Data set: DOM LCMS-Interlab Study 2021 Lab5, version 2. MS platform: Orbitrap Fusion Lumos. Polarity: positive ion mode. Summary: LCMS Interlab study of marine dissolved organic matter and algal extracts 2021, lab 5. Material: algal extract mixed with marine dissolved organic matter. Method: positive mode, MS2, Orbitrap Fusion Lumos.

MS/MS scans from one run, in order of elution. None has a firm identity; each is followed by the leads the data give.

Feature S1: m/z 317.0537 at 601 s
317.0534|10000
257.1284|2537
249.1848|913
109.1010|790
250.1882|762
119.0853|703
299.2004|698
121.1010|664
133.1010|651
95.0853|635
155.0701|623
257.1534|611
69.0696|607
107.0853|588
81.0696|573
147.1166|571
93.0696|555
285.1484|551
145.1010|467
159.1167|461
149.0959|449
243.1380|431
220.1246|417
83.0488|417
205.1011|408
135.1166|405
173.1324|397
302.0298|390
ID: By mass alone: 155.0701 C8H11O3+, 109.1010 C8H13+, 107.0853 C8H11+, 95.0853 C7H11+, 93.0696 C7H9+, 83.0488 C5H7O+, 81.0696 C6H9+, 69.0696 C5H9+. Formula: undetermined. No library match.

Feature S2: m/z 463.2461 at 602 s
89.0594|10000
145.1221|5238 <C8H17O2+>
463.2424|4683 <C24H40KO6+ precursor>
109.1009|2486 <C8H13+>
133.1010|2216 <C10H13+>
107.0853|2152 <C8H11+>
95.0852|2087 <C7H11+>
121.1009|2018 <C9H13+>
123.0802|1834 <C8H11O+>
109.0646|1782 <C7H9O+>
119.0853|1709 <C9H11+>
137.0959|1614 <C9H13O+>
445.2951|1576
159.1167|1573 <C12H15+>
125.0958|1498 <C8H13O+>
69.0696|1467 <C5H9+>
81.0696|1452 <C6H9+>
147.1167|1431 <C11H15+>
85.0645|1363 <C5H9O+>
93.0696|1357 <C7H9+>
135.1166|1320 <C10H15+>
135.0803|1280 <C9H11O+>
149.0959|1181 <C10H13O+>
173.1323|1151 <C13H17+>
175.1114|1129 <C12H15O+>
315.1918|1120 <C15H32KO4+ loss of C9H8O2>
99.0801|1114 <C6H11O+>
241.0681|1113
ID: C24H40KO6+; most likely C24H40O6 as [M+K]+. No structure assigned. Class: Prenol lipids. Estimated probability 0.87.

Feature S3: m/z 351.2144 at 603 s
351.2140|10000 <C18H32NaO5+ precursor>
109.1009|806 <C8H13+>
95.0851|765 <C7H11+>
133.1008|736 <C10H13+>
121.1008|734 <C9H13+>
81.0695|704 <C6H9+>
93.0695|703 <C7H9+>
319.2263|702
107.0851|647 <C8H11+>
119.0852|628 <C9H11+>
135.1165|587 <C10H15+>
147.1164|554 <C11H15+>
319.1900|534
69.0695|506 <C5H9+>
333.2418|503
123.0800|491 <C8H11O+>
137.0958|489 <C9H13O+>
301.2160|486
145.1007|472 <C11H13+>
109.0645|454 <C7H9O+>
105.0695|419 <C8H9+>
161.1320|415 <C12H17+ loss of C6H15NaO5>
136.0520|403 <C8H8O2+•>
277.2159|392 <C18H29O2+ loss of H3NaO3>
83.0851|374 <C6H11+>
135.0801|360 <C9H11O+>
159.1164|359 <C12H15+ loss of C6H17NaO5>
157.1006|344 <C12H13+ loss of C6H19NaO5>
ID: C18H32NaO5+; most likely C18H32O5 as [M+Na]+. No structure assigned. Estimated probability 0.80.

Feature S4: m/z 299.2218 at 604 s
249.1847|10000 <C16H25O2+ loss of CH6O2>
221.1898|2469 <C15H25O+ loss of C2H6O3>
203.1793|1973 <C15H23+ loss of C2H8O4>
133.1009|1458 <C10H13+ loss of C7H18O4>
267.1953|1404 <C16H27O3+ loss of CH4O>
95.0852|1376 <C7H11+>
81.0695|1276 <C6H9+>
69.0696|1246 <C5H9+>
119.0853|1243 <C9H11+ loss of C8H20O4>
147.1165|1196 <C11H15+ loss of C6H16O4>
231.1740|1118 <C16H23O+ loss of CH8O3>
109.1009|1096 <C8H13+ loss of C9H18O4>
137.0959|966 <C9H13O+ loss of C8H18O3>
107.0853|925 <C8H11+ loss of C9H20O4>
121.1009|905 <C9H13+ loss of C8H18O4>
57.0697|901 <C4H9+>
67.0539|827 <C5H7+>
93.0695|824 <C7H9+>
83.0852|822 <C6H11+>
165.1272|778 <C11H17O+ loss of C6H14O3>
281.2108|687 <C17H29O3+ loss of H2O>
97.1008|676 <C7H13+>
105.0696|646 <C8H9+ loss of C9H22O4>
139.0751|638 <C8H11O2+ loss of C9H20O2>
151.1115|604 <C10H15O+ loss of C7H16O3>
79.0539|589 <C6H7+>
97.0645|562 <C6H9O+>
123.0802|543 <C8H11O+ loss of C9H20O3>
ID: A weak lead: FA 16:2;O2 methyl ester, C17H30O4, [M+H]+. Estimated probability 0.54.

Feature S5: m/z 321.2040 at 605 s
321.2045|10000 <C17H30NaO4+ precursor>
293.2108|3574
289.1796|2473
95.0852|2280 <C7H11+>
303.2314|1881
81.0696|1787 <C6H9+>
107.0852|1584 <C8H11+>
109.1009|1533 <C8H13+>
303.1951|1459
121.1009|1385 <C9H13+>
133.1010|1230 <C10H13+ loss of C7H17NaO4>
93.0696|1201 <C7H9+>
119.0852|1195 <C9H11+>
111.0437|1160 <C6H7O2+>
271.1691|1139
105.0696|1039 <C8H9+>
261.1847|1010 <C17H25O2+ loss of H5NaO2>
135.1165|925 <C10H15+ loss of C7H15NaO4>
275.2005|917
147.1165|883 <C11H15+ loss of C6H15NaO4>
67.0540|873 <C5H7+>
123.0801|867 <C8H11O+ loss of C9H19NaO3>
123.1166|865 <C9H15+ loss of C8H15NaO4>
69.0696|820 <C5H9+>
131.0853|797 <C10H11+ loss of C7H19NaO4>
145.1009|767 <C11H13+ loss of C6H17NaO4>
149.0959|739 <C10H13O+ loss of C7H17NaO3>
137.0958|715 <C9H13O+ loss of C8H17NaO3>
ID: Best ion formula, uncertain: C17H30NaO4+. Estimated probability 0.59.

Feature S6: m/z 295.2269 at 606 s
263.1641|10000
263.2005|8315 <C17H27O2+ loss of CH4O>
295.2266|8145 <C18H31O3+ precursor>
81.0696|5029 <C6H9+>
95.0852|4731 <C7H11+>
179.1064|4072 <C11H15O2+ loss of C7H16O>
121.1009|3855 <C9H13+ loss of C9H18O3>
93.0696|3557 <C7H9+>
107.0852|3408 <C8H11+ loss of C10H20O3>
109.1009|3352 <C8H13+ loss of C10H18O3>
133.1010|3318 <C10H13+ loss of C8H18O3>
277.2161|3013 <C18H29O2+ loss of H2O>
67.0540|2834 <C5H7+>
71.0852|2786 <C5H11+>
235.1690|2644 <C15H23O2+ loss of C3H8O>
165.0908|2620 <C10H13O2+ loss of C8H18O>
99.0801|2603 <C6H11O+ loss of C12H20O2>
69.0696|2571 <C5H9+>
119.0852|2468 <C9H11+ loss of C9H20O3>
125.0595|2443 <C7H9O2+ loss of C11H22O>
147.1166|2333 <C11H15+ loss of C7H16O3>
83.0852|2319 <C6H11+>
135.1165|2314 <C10H15+ loss of C8H16O3>
161.1323|2233 <C12H17+ loss of C6H14O3>
85.0645|2223 <C5H9O+>
57.0697|2189 <C4H9+>
137.0959|2101 <C9H13O+ loss of C9H18O2>
235.2054|2003 <C16H27O+ loss of C2H4O2>
ID: The ion is C18H31O3+. Estimated probability 1.00.

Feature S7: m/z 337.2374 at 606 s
139.0152|10000
95.0853|6514 <C7H11+>
113.0958|4653 <C7H13O+>
337.2354|3950 <C20H33O4+ precursor>
287.2003|3623 <C19H27O2+ loss of CH6O2>
259.1691|3455 <C17H23O2+ loss of C3H10O2>
109.1010|3232 <C8H13+>
197.0572|3201
319.2265|2749 <C20H31O3+ loss of H2O>
121.1009|2393 <C9H13+>
107.0853|1985 <C8H11+>
133.1010|1985 <C10H13+>
119.0853|1814 <C9H11+>
81.0696|1791 <C6H9+>
69.0696|1783 <C5H9+>
227.1792|1763 <C17H23+ loss of C3H10O4>
305.2108|1738 <C19H29O3+ loss of CH4O>
301.2159|1713 <C20H29O2+ loss of 2 H2O>
93.0696|1544 <C7H9+>
135.1166|1479 <C10H15+>
99.0801|1426 <C6H11O+>
98.9839|1405
241.1948|1393 <C18H25+ loss of C2H8O4>
71.0852|1392 <C5H11+>
123.1166|1322 <C9H15+>
109.0645|1203 <C7H9O+>
147.1165|1199 <C11H15+ loss of C9H18O4>
305.1743|1176
ID: The ion is C20H33O4+. Estimated probability 1.00.

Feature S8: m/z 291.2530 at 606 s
89.0595|10000
57.0698|4114 <C4H9+>
71.0853|3728 <C5H11+>
85.1010|3372 <C6H13+>
151.0963|2430 <C6H15O4+ loss of C10H20>
233.1533|2421
175.1115|1846
133.0858|1788
121.1010|1166 <C9H13+ loss of C7H22O4>
109.1010|1141 <C8H13+ loss of C8H22O4>
81.0697|1082 <C6H9+>
95.0853|1045 <C7H11+ loss of C9H24O4>
93.0697|989 <C7H9+ loss of C9H26O4>
107.0853|905 <C8H11+ loss of C8H24O4>
273.1845|877
83.0853|833 <C6H11+>
69.0697|812 <C5H9+>
119.0853|807 <C9H11+ loss of C7H24O4>
161.0959|787
109.0646|760 <C7H9O+ loss of C9H26O3>
215.1428|744
135.0803|730
135.1167|718 <C10H15+ loss of C6H20O4>
197.0806|714
133.1011|664 <C10H13+ loss of C6H22O4>
67.0541|622 <C5H7+>
193.1221|620
259.1690|619
ID: Tentatively 2-[2-(2-decoxyethoxy)ethoxy]ethanol, CCCCCCCCCCOCCOCCOCCO or a related isomer (C16H34O4, [M+H]+). Class: Organooxygen compounds. Estimated probability 0.51.
Chance of each structure for C16H34O4 [M+H]+: 2-[2-(2-decoxyethoxy)ethoxy]ethanol, CCCCCCCCCCOCCOCCOCCO (43%); something else (57%)

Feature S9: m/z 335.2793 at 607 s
89.0593|10000
133.0855|3040
71.0851|2869 <C5H11+>
85.1007|2566 <C6H13+>
195.1222|1813 <C8H19O5+ loss of C10H20>
303.1947|1251
95.0851|1192 <C7H11+>
317.2104|1067
121.1007|861 <C9H13+>
81.0695|835 <C6H9+>
109.1008|815 <C8H13+>
335.2779|764 <C18H39O5+ precursor>
83.0851|750 <C6H11+>
317.2469|745
119.0851|737 <C9H11+>
69.0696|723 <C5H9+>
93.0695|716 <C7H9+>
109.0644|699 <C7H9O+>
299.1635|698
123.0800|674 <C8H11O+>
177.1118|660
107.0851|655 <C8H11+>
133.1008|648 <C10H13+>
135.1164|646 <C10H15+>
105.0695|630 <C8H9+>
270.8685|478
145.1007|473 <C11H13+ loss of C7H26O5>
123.1164|468 <C9H15+>
ID: C18H39O5+; most likely C18H38O5 as [M+H]+. No structure assigned. Class: Organooxygen compounds. This scan alone may not settle the call. Estimated probability 0.92.
Chance of each structure for C18H38O5 [M+H]+: 2-[2-[2-(2-decoxyethoxy)ethoxy]ethoxy]ethanol, CCCCCCCCCCOCCOCCOCCOCCO (15%); something else (85%)

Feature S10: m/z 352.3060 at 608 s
89.0593|10000
95.0851|9838 <C7H11+>
81.0695|8046 <C6H9+>
109.1008|6152 <C8H13+>
133.0854|5772
93.0694|5077 <C7H9+>
107.0852|5024 <C8H11+>
320.1404|4852
121.1006|4666 <C9H13+>
83.0850|4427 <C6H11+>
119.0852|4394 <C9H11+>
275.1996|4137
195.1223|4050 <C8H19O5+ loss of C10H23N>
69.0695|3912 <C5H9+>
85.1008|3908 <C6H13+>
71.0851|3716 <C5H11+>
149.0959|3585 <C10H13O+>
67.0539|3528 <C5H7+>
123.0800|3528 <C8H11O+>
293.1517|3507
133.1006|3100 <C10H13+>
335.2774|3034
147.1161|2830 <C11H15+>
123.1164|2642 <C9H15+>
131.0851|2572 <C10H11+>
135.0800|2539 <C9H11O+>
157.1010|2510
303.1945|2483
ID: C18H42NO5+; most likely C18H38O5 as [M+NH4]+. No structure assigned. Estimated probability 0.88.

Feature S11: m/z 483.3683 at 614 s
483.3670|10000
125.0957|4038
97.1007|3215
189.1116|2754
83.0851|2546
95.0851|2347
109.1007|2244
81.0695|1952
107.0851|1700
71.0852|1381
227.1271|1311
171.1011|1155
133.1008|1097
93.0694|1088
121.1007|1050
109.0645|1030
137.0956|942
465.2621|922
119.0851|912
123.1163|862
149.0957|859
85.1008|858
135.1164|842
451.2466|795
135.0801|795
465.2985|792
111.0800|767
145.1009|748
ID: Candidate ion formulas, none certain: C28H51O6+, score 0.88. If right, neutral C28H50O6, [M+H]+. Assuming C28H51O6+: fragments: 227.1271 C12H19O4+, 189.1116 C9H17O4+, 171.1011 C9H15O3+, 149.0957 C10H13O+, 145.1009 C11H13+, 137.0956 C9H13O+, 135.1164 C10H15+, 135.0801 C9H11O+, 133.1008 C10H13+, 125.0957 C8H13O+, 123.1163 C9H15+, 121.1007 C9H13+, 119.0851 C9H11+, 111.0800 C7H11O+, 109.1007 C8H13+, 109.0645 C7H9O+, 107.0851 C8H11+, 97.1007 C7H13+, 95.0851 C7H11+, 93.0694 C7H9+, 85.1008 C6H13+, 83.0851 C6H11+, 81.0695 C6H9+, 71.0852 C5H11+. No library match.

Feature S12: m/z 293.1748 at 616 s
95.0853|10000 <C7H11+ loss of C10H14O4>
81.0696|7660 <C6H9+>
109.1010|5639 <C8H13+ loss of C9H12O4>
261.1847|5561
219.1377|5390 <C14H19O2+ loss of C3H6O2>
67.0540|4907 <C5H7+>
121.1009|4184 <C9H13+ loss of C8H12O4>
275.2003|4130
107.0853|3962 <C8H11+ loss of C9H14O4>
93.0696|3734 <C7H9+>
135.1166|3263 <C10H15+ loss of C7H10O4>
69.0696|2836 <C5H9+>
83.0852|2821 <C6H11+>
95.0489|2770 <C6H7O+ loss of C11H18O3>
149.0959|2686 <C10H13O+ loss of C7H12O3>
119.0852|2684 <C9H11+ loss of C8H14O4>
145.1010|2660 <C11H13+ loss of C6H12O4>
159.1166|2653 <C12H15+ loss of C5H10O4>
57.0697|2527 <C4H9+>
133.1010|2507 <C10H13+ loss of C7H12O4>
163.1115|2473 <C11H15O+ loss of C6H10O3>
151.1116|2455 <C10H15O+ loss of C7H10O3>
123.1166|2452 <C9H15+ loss of C8H10O4>
85.0645|2356 <C5H9O+>
215.1792|2349 <C16H23+ loss of CH2O4>
137.0959|2197 <C9H13O+ loss of C8H12O3>
105.0697|2052 <C8H9+ loss of C9H16O4>
123.0802|1990 <C8H11O+ loss of C9H14O3>
ID: The ion is C17H25O4+. This scan alone may not settle the call. Estimated probability 0.96.

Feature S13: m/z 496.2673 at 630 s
277.1198|10000 <C13H22ClO4+>
203.1273|3323 <C10H19O4+>
125.0958|2427 <C8H13O+>
97.1008|1360 <C7H13+>
447.2144|1202 <C22H36ClO7+ loss of CH7NO>
153.0905|844 <C9H13O2+>
496.2703|804 <C23H43ClNO8+ precursor>
245.0933|645 <C12H18ClO3+>
107.0851|643 <C8H11+>
291.1353|640 <C14H24ClO4+>
109.1007|616 <C8H13+>
465.2244|569 <C22H38ClO8+ loss of CH5N>
263.1037|565 <C12H20ClO4+>
95.0850|525 <C7H11+>
135.0803|504 <C9H11O+>
170.1172|481 <C9H16NO2+>
189.1116|458 <C9H17O4+>
81.0695|447 <C6H9+>
ID: C23H43ClNO8+; most likely C23H39ClO8 as [M+NH4]+. No structure assigned. Estimated probability 0.76.

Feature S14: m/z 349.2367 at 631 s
89.0594|10000
349.2352|7314 <C21H33O4+ precursor>
133.0856|2915
71.0852|2382 <C5H11+>
85.1008|1937 <C6H13+>
195.1224|1747
317.2109|619 <C20H29O3+ loss of CH4O>
109.1009|573 <C8H13+>
121.1009|536 <C9H13+>
107.0700|535 <C4H11O3+>
81.0695|504 <C6H9+>
95.0852|484 <C7H11+>
177.1118|460
151.0962|450 <C6H15O4+ loss of C15H18>
133.1009|417 <C10H13+>
97.1008|409 <C7H13+>
ID: C21H33O4+; most likely C21H32O4 as [M+H]+. No structure assigned. Estimated probability 0.84.

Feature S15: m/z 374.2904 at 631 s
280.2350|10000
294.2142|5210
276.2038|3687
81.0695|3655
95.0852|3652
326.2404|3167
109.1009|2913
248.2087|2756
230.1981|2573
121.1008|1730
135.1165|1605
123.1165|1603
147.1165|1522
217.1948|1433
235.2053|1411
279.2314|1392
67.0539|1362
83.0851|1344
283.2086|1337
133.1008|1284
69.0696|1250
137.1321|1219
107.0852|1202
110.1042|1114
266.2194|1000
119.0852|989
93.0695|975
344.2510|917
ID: C20H40NO5+; most likely C20H36O5 as [M+NH4]+. No structure assigned. Some main peaks are unassigned, so the spectrum may be mixed.

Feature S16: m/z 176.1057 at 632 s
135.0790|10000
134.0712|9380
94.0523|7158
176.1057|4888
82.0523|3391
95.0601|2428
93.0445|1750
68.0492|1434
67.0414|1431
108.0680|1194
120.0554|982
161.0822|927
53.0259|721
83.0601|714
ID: By mass alone: 161.0822 C8H9N4+, 134.0712 C7H8N3+, 120.0554 C6H6N3+, 68.0492 C4H6N+. Formula: undetermined. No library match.

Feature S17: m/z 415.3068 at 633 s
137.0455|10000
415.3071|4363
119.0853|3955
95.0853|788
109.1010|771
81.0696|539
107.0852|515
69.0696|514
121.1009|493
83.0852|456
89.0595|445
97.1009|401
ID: By mass alone: 137.0455 C5H5N4O+, 119.0853 C9H11+, 109.1010 C8H13+, 107.0852 C8H11+, 95.0853 C7H11+, 81.0696 C6H9+, 69.0696 C5H9+. Candidate ion formulas, none certain: C24H39N4O2+, score 0.48. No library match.

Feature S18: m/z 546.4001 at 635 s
529.3735|10000 <C29H53O8+ loss of NH3>
133.0856|6465
89.0594|5674
291.2316|4060 <C19H31O2+>
403.2321|3325 <C20H35O8+ loss of C9H21N>
546.3991|3010 <C29H56NO8+ precursor>
177.1118|2131
247.2056|2072 <C17H27O+>
165.0907|1962 <C10H13O2+>
121.0646|1869 <C8H9O+>
85.1009|1531 <C6H13+>
203.1276|1146 <C10H19O4+>
209.1168|920 <C12H17O3+>
147.0803|861 <C10H11O+>
221.1379|786
95.0852|773 <C7H11+>
163.1114|739 <C11H15O+>
335.2579|704
149.0959|692 <C10H13O+>
135.0804|616 <C9H11O+>
137.0958|553 <C9H13O+>
97.1009|546 <C7H13+>
81.0697|545 <C6H9+>
121.1008|516 <C9H13+>
87.0437|485 <C4H7O2+>
93.0697|484 <C7H9+>
80.9540|482
237.0540|448
ID: Tentatively CCCCCCCCCc1ccc(OCCOCCOCCOCCOCCOCCOCCO)cc1 or a related isomer (C29H52O8, [M+NH4]+). Class: Benzene and substituted derivatives. Estimated probability 0.52.
Chance of each structure for C29H52O8 [M+NH4]+: CCCCCCCCCc1ccc(OCCOCCOCCOCCOCCOCCOCCO)cc1 (21%); CCCCCCC(C)(C)c1ccc(OCCOCCOCCOCCOCCOCCOCCO)cc1 (18%); something else (61%)

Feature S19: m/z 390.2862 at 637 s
203.1274|10000 <C10H19O4+ loss of C10H21NO2>
189.1118|5801 <C9H17O4+>
217.1431|4150 <C11H21O4+ loss of C9H19NO2>
125.0959|4055 <C8H13O+>
359.2421|3533 <C19H35O6+ loss of CH5N>
97.1009|2294 <C7H13+>
139.1115|2291 <C9H15O+>
231.1587|2240 <C12H23O4+ loss of C8H17NO2>
83.0853|2156 <C6H11+>
111.0802|1765 <C7H11O+>
139.0751|1203 <C8H11O2+>
153.0908|1199 <C9H13O2+>
121.1010|1172 <C9H13+>
157.0857|1152 <C8H13O3+>
107.0853|1005 <C8H11+>
153.1271|901 <C10H17O+>
135.1166|892 <C10H15+>
157.1221|886 <C9H17O2+>
185.1169|834 <C10H17O3+>
135.0802|822 <C9H11O+>
143.1065|737 <C8H15O2+>
171.1013|651 <C9H15O3+>
373.2577|587 <C20H37O6+ loss of NH3>
171.1377|571 <C10H19O2+>
69.0697|562 <C5H9+>
93.0697|548 <C7H9+>
81.0697|516 <C6H9+>
175.0963|481 <C8H15O4+>
ID: C20H40NO6+; most likely C20H36O6 as [M+NH4]+. No structure assigned. Estimated probability 0.89.
